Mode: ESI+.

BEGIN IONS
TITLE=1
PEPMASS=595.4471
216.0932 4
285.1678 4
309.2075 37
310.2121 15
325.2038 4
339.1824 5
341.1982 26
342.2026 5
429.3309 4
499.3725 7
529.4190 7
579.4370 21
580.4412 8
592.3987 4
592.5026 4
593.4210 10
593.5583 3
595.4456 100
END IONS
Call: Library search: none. Formula: undetermined. Retention 10.3 min.

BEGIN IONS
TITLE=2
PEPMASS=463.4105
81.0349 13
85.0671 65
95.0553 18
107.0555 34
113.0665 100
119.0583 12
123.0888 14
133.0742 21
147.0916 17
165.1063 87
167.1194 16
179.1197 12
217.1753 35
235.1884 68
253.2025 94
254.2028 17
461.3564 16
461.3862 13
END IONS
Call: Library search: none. Formula: undetermined. Retention 10.3 min.

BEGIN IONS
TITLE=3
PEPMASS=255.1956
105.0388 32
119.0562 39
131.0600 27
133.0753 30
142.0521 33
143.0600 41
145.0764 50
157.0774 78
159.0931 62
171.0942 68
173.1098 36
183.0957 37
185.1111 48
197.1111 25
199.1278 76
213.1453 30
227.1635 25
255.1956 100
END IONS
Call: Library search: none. Formula: undetermined. Neutral losses: C2H4 to 227.1635. Retention 5.0 min.

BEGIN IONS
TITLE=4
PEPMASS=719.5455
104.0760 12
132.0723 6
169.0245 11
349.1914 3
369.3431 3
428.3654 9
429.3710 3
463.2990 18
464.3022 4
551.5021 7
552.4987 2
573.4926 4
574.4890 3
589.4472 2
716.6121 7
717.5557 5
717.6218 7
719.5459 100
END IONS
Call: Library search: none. Formula: undetermined. Small ions: 169.0245 C6H5N2O4+. Retention 11.7 min.

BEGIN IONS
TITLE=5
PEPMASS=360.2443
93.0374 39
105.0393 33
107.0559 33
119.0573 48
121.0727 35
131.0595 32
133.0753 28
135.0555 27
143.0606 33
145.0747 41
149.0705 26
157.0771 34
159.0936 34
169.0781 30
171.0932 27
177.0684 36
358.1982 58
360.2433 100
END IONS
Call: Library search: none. Formula: undetermined. Retention 2.4 min.

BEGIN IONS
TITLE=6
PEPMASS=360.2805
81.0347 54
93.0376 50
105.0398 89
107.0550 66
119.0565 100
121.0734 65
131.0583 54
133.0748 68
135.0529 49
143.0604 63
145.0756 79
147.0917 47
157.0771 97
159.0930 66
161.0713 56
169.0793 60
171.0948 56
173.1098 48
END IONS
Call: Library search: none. Formula: undetermined. Retention 2.7 min.

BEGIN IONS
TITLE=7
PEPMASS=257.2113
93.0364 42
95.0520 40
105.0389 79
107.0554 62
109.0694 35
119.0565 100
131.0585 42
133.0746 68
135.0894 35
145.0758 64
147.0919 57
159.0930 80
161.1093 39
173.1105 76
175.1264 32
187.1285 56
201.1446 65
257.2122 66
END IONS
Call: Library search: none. Formula: undetermined. Retention 7.3 min.

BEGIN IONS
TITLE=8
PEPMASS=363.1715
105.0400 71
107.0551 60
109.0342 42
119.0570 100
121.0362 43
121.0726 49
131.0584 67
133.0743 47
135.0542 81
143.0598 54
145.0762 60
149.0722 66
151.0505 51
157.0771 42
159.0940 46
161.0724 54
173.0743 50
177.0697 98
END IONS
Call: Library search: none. Formula: undetermined. Retention 1.3 min.

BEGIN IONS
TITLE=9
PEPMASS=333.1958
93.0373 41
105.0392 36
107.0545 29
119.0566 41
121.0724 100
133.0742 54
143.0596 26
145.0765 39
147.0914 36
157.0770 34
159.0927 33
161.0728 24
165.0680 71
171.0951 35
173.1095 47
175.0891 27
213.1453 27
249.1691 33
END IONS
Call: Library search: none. Formula: undetermined. Retention 5.5 min.

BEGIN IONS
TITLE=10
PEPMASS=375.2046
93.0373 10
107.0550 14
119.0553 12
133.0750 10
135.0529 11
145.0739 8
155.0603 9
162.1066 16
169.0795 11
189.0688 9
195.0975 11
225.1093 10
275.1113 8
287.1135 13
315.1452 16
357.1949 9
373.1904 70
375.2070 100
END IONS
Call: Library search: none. Formula: undetermined. Retention 1.7 min.

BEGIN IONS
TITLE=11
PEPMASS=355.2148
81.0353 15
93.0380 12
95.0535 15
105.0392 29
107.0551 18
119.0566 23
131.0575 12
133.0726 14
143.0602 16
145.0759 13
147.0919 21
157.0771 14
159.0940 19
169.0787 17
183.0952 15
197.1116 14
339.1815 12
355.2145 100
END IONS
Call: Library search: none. Formula: undetermined. Retention 5.7 min.

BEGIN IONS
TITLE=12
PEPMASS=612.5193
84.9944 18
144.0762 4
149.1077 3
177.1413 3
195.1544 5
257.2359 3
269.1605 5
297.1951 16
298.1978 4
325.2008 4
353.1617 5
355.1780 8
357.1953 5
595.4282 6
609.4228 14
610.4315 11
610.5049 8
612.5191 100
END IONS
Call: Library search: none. Formula: undetermined. Small ions: 149.1077 C9H13N2+, 144.0762 C5H10N3O2+. Retention 9.8 min.

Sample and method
Sample origin: Sarcophyton glaucum
MS platform: maXis
Study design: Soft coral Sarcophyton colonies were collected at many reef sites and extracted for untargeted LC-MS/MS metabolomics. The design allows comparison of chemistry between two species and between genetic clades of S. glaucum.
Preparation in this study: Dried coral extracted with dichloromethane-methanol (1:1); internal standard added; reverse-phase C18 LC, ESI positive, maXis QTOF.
Genotype: clade D
Latitude and longitude as deposited: 7.27 N, 134.53 E
Extract: dichloromethane-methanol (1:1)
Material: soft coral tissue, dried
Method: C18 reverse phase, ESI positive, maXis
Dataset: Sarcophyton coral samples from Palau
Tags: coral
MassIVE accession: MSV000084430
